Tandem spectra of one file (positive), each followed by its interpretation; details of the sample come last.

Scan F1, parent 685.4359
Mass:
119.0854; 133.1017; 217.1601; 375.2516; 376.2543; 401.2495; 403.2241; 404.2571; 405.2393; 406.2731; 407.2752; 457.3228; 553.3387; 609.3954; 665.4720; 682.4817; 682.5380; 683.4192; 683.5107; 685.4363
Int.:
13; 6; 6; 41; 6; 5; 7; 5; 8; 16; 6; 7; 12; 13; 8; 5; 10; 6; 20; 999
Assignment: Best ion formula, uncertain: C42H63NaO4P+. Another ion of the same compound would help confirm this. Retention time: 704 s.

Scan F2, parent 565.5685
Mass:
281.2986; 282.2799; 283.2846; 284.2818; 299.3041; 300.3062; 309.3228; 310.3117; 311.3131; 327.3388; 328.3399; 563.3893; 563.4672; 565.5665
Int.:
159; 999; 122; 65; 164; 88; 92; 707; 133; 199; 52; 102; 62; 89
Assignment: Best ion formula, uncertain: C36H73N2O2+. This spectrum alone may not be enough to confirm it. Retention time: 783 s.

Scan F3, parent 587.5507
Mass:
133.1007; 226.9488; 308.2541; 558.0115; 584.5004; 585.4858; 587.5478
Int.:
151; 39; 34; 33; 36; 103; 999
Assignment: Ion formula C36H72N2NaO2+; adduct and structure open. Another ion of the same compound would help confirm this. Retention time: 788 s.

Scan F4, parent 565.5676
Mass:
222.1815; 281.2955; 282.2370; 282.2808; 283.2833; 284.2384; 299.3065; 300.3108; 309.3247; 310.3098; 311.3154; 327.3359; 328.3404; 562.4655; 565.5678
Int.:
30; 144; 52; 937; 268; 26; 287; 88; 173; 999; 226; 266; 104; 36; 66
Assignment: Best ion formula, uncertain: C36H73N2O2+. This spectrum alone may not be enough to confirm it. Retention time: 785 s.

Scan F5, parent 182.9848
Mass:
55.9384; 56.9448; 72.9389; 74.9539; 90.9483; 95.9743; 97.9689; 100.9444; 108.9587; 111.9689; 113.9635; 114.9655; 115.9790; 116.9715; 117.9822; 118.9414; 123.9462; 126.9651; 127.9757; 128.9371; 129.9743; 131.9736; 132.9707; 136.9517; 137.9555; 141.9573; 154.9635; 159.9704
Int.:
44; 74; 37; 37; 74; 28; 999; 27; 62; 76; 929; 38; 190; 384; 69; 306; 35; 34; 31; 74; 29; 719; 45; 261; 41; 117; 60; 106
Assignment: Likely inorganic or metal-containing ion. Retention time: 803 s.

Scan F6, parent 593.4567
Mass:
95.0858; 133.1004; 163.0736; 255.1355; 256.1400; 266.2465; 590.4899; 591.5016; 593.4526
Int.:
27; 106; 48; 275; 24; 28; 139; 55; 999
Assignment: Best ion formula, uncertain: C34H64NaO6+. The selected precursor is its M+2 isotope peak. Retention time: 725 s.

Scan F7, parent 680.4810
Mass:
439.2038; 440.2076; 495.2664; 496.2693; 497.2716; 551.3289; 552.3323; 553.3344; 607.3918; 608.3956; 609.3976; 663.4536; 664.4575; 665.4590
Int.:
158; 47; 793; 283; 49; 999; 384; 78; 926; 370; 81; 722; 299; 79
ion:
C26H32O4P+; -; C30H40O4P+ (loss of C12H27N); -; -; C34H48O4P+ (loss of C8H19N); -; -; C38H56O4P+ (loss of C4H11N); -; -; C42H64O4P+ (loss of NH3); -; -
Assignment: [M+NH4]+ of C42H63O4P, probably Tris(2,4-di-tert-butylphenyl)phosphate, CC(C)(C)c1ccc(OP(=O)(Oc2ccc(C(C)(C)C)cc2C(C)(C)C)Oc2ccc(C(C)(C)C)cc2C(C)(C)C)c(C(C)(C)C)c1. Retention time: 707 s.
Possible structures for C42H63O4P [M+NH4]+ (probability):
- Tris(2,4-di-tert-butylphenyl)phosphate, CC(C)(C)c1ccc(OP(=O)(Oc2ccc(C(C)(C)C)cc2C(C)(C)C)Oc2ccc(C(C)(C)C)cc2C(C)(C)C)c(C(C)(C)C)c1 (0.80)
- not listed (0.20)

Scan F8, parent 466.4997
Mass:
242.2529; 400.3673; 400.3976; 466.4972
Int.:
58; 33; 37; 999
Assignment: Best ion formula, uncertain: C31H64NO+. This scan alone may not settle the call. Retention time: 754 s.

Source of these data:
Source given for the study: food metagenome
Acquired on: maXis
Material: food
Method: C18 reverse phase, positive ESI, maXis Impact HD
Extract: ethanol-water
Project: GFOP - Food - Plate1-26;28
Repository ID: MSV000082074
